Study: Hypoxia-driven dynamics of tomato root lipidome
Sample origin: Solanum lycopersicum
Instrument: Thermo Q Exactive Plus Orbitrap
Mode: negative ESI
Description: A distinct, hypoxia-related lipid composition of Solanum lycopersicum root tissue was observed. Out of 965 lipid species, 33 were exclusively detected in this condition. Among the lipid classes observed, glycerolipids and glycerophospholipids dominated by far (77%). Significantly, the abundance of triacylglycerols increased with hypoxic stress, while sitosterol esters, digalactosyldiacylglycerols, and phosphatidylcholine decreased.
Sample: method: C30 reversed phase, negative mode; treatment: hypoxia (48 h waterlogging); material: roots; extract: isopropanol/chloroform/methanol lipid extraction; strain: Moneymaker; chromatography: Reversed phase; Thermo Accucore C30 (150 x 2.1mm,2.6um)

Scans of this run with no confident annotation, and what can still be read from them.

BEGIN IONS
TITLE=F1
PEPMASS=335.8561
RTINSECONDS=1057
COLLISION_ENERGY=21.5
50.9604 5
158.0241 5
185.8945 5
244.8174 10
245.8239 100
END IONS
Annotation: Reads as inorganic or metal-containing ion. This scan alone may not settle the call.

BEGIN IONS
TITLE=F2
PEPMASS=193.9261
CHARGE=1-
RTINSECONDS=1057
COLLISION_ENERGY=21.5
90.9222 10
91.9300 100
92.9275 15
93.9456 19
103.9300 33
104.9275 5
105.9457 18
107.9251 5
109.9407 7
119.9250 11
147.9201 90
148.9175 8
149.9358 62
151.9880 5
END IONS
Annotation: Reads as inorganic or metal-containing ion.

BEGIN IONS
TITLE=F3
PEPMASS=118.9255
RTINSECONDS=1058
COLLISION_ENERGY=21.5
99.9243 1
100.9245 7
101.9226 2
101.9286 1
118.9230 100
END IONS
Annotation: Reads as inorganic or metal-containing ion.

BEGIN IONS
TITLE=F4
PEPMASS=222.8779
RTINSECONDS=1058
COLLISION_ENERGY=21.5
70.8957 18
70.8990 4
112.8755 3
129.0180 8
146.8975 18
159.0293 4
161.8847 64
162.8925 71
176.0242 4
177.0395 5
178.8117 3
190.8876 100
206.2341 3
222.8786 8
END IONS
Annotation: Reads as inorganic or metal-containing ion.

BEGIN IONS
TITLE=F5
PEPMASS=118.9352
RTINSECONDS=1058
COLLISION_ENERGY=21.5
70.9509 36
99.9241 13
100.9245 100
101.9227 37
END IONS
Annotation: Reads as inorganic or metal-containing ion. This scan alone may not settle the call. The spectrum may be mixed.

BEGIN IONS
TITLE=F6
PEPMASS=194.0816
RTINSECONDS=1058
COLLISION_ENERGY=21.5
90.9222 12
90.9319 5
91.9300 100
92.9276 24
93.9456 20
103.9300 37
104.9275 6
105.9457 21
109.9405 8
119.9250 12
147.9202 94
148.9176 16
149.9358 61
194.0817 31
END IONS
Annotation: Reads as inorganic or metal-containing ion. The spectrum may be mixed.

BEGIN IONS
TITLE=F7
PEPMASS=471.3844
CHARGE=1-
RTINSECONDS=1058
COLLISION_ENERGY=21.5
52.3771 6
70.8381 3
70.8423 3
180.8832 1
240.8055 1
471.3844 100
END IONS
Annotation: Composition C31H51O3-; not identified further. This scan alone may not settle the call.

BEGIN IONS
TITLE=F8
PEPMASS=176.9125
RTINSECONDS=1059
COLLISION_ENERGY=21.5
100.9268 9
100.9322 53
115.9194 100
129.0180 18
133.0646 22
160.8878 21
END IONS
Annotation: Reads as inorganic or metal-containing ion.

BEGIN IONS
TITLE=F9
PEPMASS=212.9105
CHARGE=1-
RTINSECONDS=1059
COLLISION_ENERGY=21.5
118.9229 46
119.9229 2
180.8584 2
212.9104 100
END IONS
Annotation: Reads as inorganic or metal-containing ion.

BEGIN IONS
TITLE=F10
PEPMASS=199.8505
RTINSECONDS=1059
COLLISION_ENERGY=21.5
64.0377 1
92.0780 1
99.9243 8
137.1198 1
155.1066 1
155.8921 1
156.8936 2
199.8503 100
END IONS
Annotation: Reads as inorganic or metal-containing ion.

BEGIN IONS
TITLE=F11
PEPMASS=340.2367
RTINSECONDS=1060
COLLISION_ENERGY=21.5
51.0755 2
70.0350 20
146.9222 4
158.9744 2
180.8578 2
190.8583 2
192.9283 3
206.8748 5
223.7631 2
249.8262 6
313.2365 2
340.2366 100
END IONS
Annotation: Composition C23H31O2-; not identified further. The selected precursor is its M+1 isotope peak.

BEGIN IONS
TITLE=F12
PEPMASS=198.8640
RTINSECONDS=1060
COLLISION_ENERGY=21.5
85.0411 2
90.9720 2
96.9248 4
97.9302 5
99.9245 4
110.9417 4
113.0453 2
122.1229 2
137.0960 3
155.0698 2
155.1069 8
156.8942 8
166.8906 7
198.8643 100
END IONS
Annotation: Reads as inorganic or metal-containing ion. The spectrum may be mixed.

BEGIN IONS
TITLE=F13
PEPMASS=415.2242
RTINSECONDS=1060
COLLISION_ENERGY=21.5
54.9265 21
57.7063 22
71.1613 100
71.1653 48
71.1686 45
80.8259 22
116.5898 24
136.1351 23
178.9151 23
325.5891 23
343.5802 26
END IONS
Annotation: Ion formula probably C23H31N2O5-. Some main peaks are unassigned, so the spectrum may be mixed.

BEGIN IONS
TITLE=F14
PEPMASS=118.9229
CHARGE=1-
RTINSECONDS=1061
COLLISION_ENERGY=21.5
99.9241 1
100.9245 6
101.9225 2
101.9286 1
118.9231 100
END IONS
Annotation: Reads as inorganic or metal-containing ion.

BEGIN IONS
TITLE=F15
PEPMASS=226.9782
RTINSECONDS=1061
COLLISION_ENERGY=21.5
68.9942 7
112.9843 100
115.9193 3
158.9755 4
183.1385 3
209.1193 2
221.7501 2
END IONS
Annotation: Reads as inorganic or metal-containing ion. This scan alone may not settle the call.
